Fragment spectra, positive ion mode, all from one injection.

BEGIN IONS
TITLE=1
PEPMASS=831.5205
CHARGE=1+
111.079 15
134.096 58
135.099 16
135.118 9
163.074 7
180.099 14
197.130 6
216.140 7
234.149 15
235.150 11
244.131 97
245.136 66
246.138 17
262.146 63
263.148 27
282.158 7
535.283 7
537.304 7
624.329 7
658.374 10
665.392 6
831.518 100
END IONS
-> By mass alone: 135.118 C10H15+, 134.096 C9H12N+. RT = 13.8 min

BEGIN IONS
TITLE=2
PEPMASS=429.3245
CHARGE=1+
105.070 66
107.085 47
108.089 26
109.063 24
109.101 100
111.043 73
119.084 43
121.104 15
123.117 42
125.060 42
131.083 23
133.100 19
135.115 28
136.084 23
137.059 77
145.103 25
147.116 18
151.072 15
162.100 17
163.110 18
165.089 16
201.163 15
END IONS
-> By mass alone: 109.101 C8H13+, 107.085 C8H11+, 105.070 C8H9+. RT = 13.8 min

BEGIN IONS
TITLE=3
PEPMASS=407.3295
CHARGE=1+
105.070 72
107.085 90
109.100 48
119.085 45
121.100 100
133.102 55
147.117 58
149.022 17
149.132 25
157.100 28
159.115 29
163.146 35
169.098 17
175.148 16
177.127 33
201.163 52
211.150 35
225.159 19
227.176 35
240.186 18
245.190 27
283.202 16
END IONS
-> Tentatively Vitamin D3, C=C1CCC(O)CC1=CC=C1CCCC2(C)C1CCC2C(C)CCCC(C)C (C27H44O, [M+Na]+). Confidence 0.56. RT = 13.8 min

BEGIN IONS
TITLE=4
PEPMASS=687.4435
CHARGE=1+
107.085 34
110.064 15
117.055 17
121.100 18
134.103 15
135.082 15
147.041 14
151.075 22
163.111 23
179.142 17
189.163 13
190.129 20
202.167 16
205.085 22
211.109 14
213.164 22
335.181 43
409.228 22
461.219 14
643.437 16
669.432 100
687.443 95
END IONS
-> Neutral losses: H2O to 669.432. By mass alone: 107.085 C8H11+. RT = 13.8 min

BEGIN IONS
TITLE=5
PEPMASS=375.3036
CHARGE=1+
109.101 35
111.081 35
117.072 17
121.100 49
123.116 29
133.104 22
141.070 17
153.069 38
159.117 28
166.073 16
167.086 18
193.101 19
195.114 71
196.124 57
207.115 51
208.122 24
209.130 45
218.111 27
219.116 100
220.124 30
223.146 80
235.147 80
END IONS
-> By mass alone: 123.116 C9H15+, 109.101 C8H13+. Ranked ion formulas (unconfirmed): C28H39+ 0.66; C20H43N2O2S+ 0.32. RT = 13.9 min

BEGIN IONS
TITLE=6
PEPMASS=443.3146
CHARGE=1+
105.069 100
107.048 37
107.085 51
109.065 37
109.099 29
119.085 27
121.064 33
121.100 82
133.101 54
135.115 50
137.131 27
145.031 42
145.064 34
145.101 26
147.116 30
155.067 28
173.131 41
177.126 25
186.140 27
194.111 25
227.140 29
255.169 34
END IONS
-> Ion formula probably C28H43O4+. Confidence 0.77. RT = 13.9 min

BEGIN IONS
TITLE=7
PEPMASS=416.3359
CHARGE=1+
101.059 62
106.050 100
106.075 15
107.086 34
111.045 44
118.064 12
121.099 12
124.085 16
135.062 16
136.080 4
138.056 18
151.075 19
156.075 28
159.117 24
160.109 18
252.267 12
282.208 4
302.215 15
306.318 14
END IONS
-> By mass alone: 159.117 C12H15+, 111.045 C6H7O2+, 107.086 C8H11+. Ranked ion formulas (unconfirmed): C23H46NO5+ 0.70. RT = 13.9 min

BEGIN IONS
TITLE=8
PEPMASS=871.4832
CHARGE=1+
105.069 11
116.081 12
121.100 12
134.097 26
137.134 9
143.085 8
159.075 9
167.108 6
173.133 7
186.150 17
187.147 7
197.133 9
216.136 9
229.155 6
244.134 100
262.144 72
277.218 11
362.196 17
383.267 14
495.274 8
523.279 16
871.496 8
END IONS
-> By mass alone: 134.097 C9H12N+, 105.069 C8H9+. RT = 13.9 min

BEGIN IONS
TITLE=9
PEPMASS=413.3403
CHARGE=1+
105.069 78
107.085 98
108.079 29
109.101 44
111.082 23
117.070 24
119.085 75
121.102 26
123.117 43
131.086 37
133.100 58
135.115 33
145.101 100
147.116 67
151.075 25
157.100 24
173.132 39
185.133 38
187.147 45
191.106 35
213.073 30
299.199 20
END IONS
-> Ion formula probably C28H45O2+. Class: Steroids and steroid derivatives. Confidence 0.85. RT = 13.9 min.
Chance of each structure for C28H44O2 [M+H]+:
  1alpha-hydroxyvitamin D2, C=C1C(=CC=C2CCCC3(C)C2CCC3C(C)C=CC(C)C(C)C)CC(O)CC1O: 0.46
  25-hydroxyvitamin D2, C=C1CCC(O)CC1=CC=C1CCCC2(C)C1CCC2C(C)C=CC(C)C(C)(C)O: 0.19
  none of these: 0.35

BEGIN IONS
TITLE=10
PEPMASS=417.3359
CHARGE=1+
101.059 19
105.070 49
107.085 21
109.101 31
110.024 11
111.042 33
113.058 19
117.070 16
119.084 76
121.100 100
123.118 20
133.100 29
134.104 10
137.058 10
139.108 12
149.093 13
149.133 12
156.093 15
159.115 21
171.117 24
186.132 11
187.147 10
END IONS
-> Ion C27H45O3+, likely [M+H]+ of C27H44O3; structure open. Confidence 0.80. RT = 13.9 min.
Chance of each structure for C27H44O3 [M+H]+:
  Calcitriol, C=C1C(=CC=C2CCCC3(C)C2CCC3C(C)CCCC(C)(C)O)CC(O)CC1O: 0.31
  Secalciferol, C=C1CCC(O)CC1=CC=C1CCCC2(C)C1CCC2C(C)CCC(O)C(C)(C)O: 0.28
  Tacalcitol, C=C1C(=CC=C2CCCC3(C)C2CCC3C(C)CCC(O)C(C)C)CC(O)CC1O: 0.13
  none of these: 0.28

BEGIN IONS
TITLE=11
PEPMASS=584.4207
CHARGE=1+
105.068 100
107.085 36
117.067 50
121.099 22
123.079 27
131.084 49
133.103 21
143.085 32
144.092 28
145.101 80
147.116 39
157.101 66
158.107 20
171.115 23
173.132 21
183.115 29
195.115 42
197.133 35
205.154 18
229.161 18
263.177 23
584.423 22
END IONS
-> By mass alone: 157.101 C12H13+, 147.116 C11H15+, 145.101 C11H13+. RT = 14.0 min

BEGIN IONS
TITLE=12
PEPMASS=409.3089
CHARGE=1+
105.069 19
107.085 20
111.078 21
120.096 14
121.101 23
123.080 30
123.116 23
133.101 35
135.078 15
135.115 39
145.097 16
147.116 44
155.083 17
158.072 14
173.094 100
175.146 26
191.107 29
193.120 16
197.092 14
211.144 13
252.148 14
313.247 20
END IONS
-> Ion formula probably C28H41O2+. A better scan would help confirm this. Confidence 0.77. RT = 14.0 min

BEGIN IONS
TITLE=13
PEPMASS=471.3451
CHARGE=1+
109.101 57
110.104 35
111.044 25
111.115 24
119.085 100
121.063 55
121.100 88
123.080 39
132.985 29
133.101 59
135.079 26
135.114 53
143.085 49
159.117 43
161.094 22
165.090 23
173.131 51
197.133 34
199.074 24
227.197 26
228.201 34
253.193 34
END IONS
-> Ion C30H47O4+, likely [M+H]+ of C30H46O4; structure open. Confidence 0.83. RT = 14.0 min.
Chance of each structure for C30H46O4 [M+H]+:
  enoxolone, CC1(C(=O)O)CCC2(C)CCC3(C)C(=CC(=O)C4C5(C)CCC(O)C(C)(C)C5CCC43C)C2C1: 0.08
  Orbifomitellic acid, CC(C)=CCCC(C)C1CCC2(C)C3=C(CCC12C)C1(C)CCC(O)C(C)(C(=O)O)C1CC3=O (in silico): 0.04
  none of these: 0.88

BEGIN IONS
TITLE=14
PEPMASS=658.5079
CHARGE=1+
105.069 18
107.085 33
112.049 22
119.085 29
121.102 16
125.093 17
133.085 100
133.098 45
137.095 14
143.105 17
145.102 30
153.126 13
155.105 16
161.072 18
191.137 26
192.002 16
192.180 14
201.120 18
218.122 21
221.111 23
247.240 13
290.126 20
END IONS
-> By mass alone: 145.102 C11H13+, 119.085 C9H11+, 107.085 C8H11+. RT = 14.0 min

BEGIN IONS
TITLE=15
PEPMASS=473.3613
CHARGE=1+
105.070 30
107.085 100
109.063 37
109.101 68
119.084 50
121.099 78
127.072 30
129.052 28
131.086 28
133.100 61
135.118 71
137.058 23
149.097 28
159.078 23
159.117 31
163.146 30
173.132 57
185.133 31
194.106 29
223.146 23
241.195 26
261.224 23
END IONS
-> Ion C30H49O4+, likely [M+H]+ of C30H48O4; structure open. Confidence 0.71. RT = 14.0 min

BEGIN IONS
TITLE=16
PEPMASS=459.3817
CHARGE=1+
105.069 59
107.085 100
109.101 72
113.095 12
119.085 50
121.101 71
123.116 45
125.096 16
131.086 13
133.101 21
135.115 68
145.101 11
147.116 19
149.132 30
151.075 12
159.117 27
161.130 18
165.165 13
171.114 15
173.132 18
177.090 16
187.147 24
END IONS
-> Ion C30H51O3+, likely [M+H]+ of C30H50O3; structure open. Confidence 0.84. RT = 14.0 min

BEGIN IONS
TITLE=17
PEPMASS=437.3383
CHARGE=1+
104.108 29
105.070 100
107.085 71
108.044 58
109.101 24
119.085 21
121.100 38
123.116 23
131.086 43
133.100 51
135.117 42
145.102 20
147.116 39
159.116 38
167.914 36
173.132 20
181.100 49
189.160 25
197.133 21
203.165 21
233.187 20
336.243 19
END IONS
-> By mass alone: 159.116 C12H15+, 135.117 C10H15+, 105.070 C8H9+. Ranked ion formulas (unconfirmed): C25H45N2O4+ 0.25. RT = 14.0 min

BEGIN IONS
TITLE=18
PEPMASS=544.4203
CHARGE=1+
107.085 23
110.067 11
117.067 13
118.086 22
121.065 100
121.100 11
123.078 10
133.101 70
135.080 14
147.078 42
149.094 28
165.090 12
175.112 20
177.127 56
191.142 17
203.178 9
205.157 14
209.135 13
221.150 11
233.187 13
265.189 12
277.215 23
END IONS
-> By mass alone: 118.086 C5H12NO2+, 107.085 C8H11+. RT = 14.0 min

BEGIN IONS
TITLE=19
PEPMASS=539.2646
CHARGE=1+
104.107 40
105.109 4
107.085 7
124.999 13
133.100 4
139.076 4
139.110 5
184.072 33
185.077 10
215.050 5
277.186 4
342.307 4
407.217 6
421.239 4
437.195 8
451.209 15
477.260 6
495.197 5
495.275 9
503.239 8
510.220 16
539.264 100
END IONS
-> Neutral losses: 2 H2O to 503.239, CO2 to 495.275. By mass alone: 104.107 C5H14NO+. RT = 14.0 min

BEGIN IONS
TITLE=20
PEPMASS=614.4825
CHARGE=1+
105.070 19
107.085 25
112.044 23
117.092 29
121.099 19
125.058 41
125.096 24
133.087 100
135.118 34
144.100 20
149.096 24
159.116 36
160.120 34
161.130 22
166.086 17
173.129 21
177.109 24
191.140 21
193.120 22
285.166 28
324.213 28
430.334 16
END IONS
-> By mass alone: 117.092 C6H13O2+, 105.070 C8H9+. RT = 14.0 min

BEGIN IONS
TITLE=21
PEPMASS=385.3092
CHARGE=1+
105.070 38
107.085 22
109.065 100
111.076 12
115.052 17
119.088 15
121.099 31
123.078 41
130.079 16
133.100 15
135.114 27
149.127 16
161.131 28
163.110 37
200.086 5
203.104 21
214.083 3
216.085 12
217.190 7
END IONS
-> Ion formula probably C26H41O2+. Confidence 0.55. RT = 14.1 min

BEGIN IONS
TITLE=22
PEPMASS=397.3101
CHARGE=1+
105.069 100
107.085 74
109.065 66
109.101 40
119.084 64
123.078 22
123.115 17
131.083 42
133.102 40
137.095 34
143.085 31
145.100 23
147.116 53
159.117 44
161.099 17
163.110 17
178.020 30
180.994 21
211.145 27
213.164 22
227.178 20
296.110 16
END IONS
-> Ion formula probably C27H41O2+. Confidence 0.84. RT = 14.1 min

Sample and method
Source: Oldenlandia diffusa
MS platform: 6545 Q-TOF LC/MS
Preparation in this study: 50% ethanol extract; LC-Q-TOF (Agilent 6545), positive ion mode, data-dependent acquisition.
Study design: Herbal medicine extract of Oldenlandia diffusa (BHSSC) was prepared with 50% ethanol and profiled by LC-Q-TOF in positive ion mode. Five replicate data-dependent acquisition runs are provided with no comparison groups.
Run details: extract: 50% ethanol; material: herbal medicine (traditional Chinese medicine) extract
Title: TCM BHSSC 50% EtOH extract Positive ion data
